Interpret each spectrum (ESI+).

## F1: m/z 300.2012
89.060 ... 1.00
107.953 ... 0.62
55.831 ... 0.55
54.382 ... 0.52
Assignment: Composition C12H30NO7+; not identified further. This scan alone may not settle the call. Much of the strong signal is not assigned to this ion. RT = 1.3 min Energy setting: 50.

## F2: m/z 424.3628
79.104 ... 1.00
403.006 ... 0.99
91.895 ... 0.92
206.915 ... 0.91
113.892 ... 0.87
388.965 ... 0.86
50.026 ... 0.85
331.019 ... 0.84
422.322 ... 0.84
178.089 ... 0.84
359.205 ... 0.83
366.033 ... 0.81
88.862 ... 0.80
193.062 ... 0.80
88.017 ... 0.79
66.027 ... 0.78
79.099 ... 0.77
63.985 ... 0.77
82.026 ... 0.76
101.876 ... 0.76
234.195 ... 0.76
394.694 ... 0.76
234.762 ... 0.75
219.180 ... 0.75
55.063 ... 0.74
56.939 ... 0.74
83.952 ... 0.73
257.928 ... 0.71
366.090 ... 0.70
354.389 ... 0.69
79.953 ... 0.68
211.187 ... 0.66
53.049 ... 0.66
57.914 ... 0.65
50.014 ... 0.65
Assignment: Best ion formula, uncertain: C22H50NO6+. This scan alone may not settle the call. Much of the strong signal is not assigned to this ion. RT = 1.3 min Energy setting: 50.

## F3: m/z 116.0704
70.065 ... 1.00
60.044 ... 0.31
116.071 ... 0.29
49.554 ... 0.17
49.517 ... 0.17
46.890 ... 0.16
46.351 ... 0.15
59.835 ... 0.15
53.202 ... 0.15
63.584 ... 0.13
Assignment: [M+H]+ of C5H9NO2, probably Proline, O=C(O)C1CCCN1. Likely class: Carboxylic acids and derivatives. Estimated probability 0.90. RT = 1.2 min Energy setting: 50.
Chance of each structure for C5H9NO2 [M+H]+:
- Proline, O=C(O)C1CCCN1 (0.90)
- not listed (0.10)
Peak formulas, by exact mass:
- m/z 116.071 precursor
- m/z 70.065 C4H8N+ pyrrolinium (proline/pyrrolidine immonium)
- m/z 60.044 C2H6NO+ loss of C3H4O

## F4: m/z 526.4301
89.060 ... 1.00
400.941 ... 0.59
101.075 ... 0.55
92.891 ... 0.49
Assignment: Best ion formula, uncertain: C27H60NO8+. This scan alone may not settle the call. Much of the strong signal is not assigned to this ion. RT = 1.3 min Energy setting: 50.

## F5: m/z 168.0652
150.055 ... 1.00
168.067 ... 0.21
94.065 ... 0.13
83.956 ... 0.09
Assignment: C8H10NO3+; most likely C8H9NO3 as [M+H]+. No structure assigned. Estimated probability 0.86. RT = 1.3 min Energy setting: 50.
Chance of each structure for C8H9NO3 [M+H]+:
- Pyridoxal, Cc1ncc(CO)c(C=O)c1O (0.08)
- 7a-hydroxy-4,5-dihydro-3aH-isoindole-1,3-dione, O=C1NC(=O)C2(O)C=CCCC12 (0.04)
- 5-cyclopropyl-2-oxo-1,3-dihydropyrrole-4-carboxylic acid, O=C1CC(C(=O)O)=C(C2CC2)N1 (0.03)
- not listed (0.85)
Peak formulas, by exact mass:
- m/z 168.067 precursor
- m/z 150.055 C8H8NO2+ loss of H2O
- m/z 94.065 C6H8N+ loss of C2H2O3

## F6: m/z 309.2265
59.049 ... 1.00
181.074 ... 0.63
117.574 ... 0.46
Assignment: Composition C15H33O6+; not identified further. This scan alone may not settle the call. Much of the strong signal is not assigned to this ion. RT = 1.3 min Energy setting: 50.

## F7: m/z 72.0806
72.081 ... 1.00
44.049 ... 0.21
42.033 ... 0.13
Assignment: Composition C4H10N+; not identified further. May be an in-source fragment. Estimated probability 0.96. RT = 1.3 min Energy setting: 50.
Peak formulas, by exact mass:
- m/z 72.081 precursor
- m/z 44.049 C2H6N+ loss of C2H4

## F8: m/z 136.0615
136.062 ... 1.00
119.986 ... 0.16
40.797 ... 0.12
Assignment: Composition C5H6N5+; not identified further. This scan alone may not settle the call. RT = 1.3 min Energy setting: 50.

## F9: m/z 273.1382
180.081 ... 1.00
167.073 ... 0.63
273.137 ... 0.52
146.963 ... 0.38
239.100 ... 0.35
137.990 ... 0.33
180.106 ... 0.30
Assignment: Composition C19H17N2+; not identified further. This scan alone may not settle the call. Estimated probability 0.91. RT = 1.3 min Energy setting: 50.
Peak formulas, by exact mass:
- m/z 273.137 precursor
- m/z 180.081 C13H10N+ loss of C6H7N
- m/z 167.073 C12H9N+•

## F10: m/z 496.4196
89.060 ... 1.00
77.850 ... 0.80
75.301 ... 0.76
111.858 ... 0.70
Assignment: Best ion formula, uncertain: C26H58NO7+. This scan alone may not settle the call. Much of the strong signal is not assigned to this ion. RT = 1.2 min Energy setting: 50.

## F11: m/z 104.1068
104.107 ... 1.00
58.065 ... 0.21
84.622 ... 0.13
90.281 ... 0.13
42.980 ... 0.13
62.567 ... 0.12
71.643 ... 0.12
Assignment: Composition C5H14NO+; not identified further. This scan alone may not settle the call. RT = 1.3 min Energy setting: 50.

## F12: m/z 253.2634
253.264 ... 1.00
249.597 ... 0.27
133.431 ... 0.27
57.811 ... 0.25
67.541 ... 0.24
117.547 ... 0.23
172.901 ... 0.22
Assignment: Best ion formula, uncertain: C16H33N2+. This scan alone may not settle the call. Much of the strong signal is not assigned to this ion. RT = 1.3 min Energy setting: 50.

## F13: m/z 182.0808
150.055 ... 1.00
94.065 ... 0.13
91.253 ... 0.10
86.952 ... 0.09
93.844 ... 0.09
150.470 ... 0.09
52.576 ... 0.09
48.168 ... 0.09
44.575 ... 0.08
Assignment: C9H12NO3+; most likely C9H11NO3 as [M+H]+. No structure assigned. Estimated probability 0.80. RT = 1.3 min Energy setting: 50.
Peak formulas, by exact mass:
- m/z 150.055 C8H8NO2+ loss of CH4O
- m/z 94.065 C6H8N+ loss of C3H4O3

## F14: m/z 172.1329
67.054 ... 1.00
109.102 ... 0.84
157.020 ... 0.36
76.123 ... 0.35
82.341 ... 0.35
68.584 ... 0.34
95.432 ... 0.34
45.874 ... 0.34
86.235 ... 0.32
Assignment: Composition C9H18NO2+; not identified further. Much of the strong signal is not assigned to this ion. RT = 1.3 min Energy setting: 50.

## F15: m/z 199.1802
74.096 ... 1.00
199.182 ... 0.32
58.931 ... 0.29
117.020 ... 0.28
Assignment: C11H23N2O+; most likely C11H22N2O as [M+H]+. No structure assigned. Estimated probability 0.70. RT = 1.3 min Energy setting: 50.
Peak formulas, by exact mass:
- m/z 199.182 precursor
- m/z 74.096 C4H12N+ loss of C7H11NO

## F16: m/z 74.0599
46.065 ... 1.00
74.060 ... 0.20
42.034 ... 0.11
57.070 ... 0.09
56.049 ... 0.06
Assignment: C3H8NO+; most likely C3H7NO as [M+H]+. No structure assigned. Estimated probability 0.98. The spectrum may be mixed. RT = 1.3 min Energy setting: 50.
Chance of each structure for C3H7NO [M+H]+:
- Dimethylformamide, CN(C)C=O (0.49)
- N-Methylacetamide, CNC(C)=O (0.11)
- not listed (0.40)
Peak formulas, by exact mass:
- m/z 74.060 precursor
- m/z 56.049 C3H6N+ loss of H2O
- m/z 46.065 C2H8N+ loss of CO
- m/z 42.034 C2H4N+ loss of CH4O

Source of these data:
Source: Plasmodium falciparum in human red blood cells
MS platform: Thermo Orbitrap Exploris 240
Sample metadata: health: infected; dose: 41 µM; strain: PfD7-GFP; time: 12 h; material: red blood cells; chromatography: HILIC; Atlantis Premier BEH Z-HILIC (100 x 2.1mm, 1.7um)
Study: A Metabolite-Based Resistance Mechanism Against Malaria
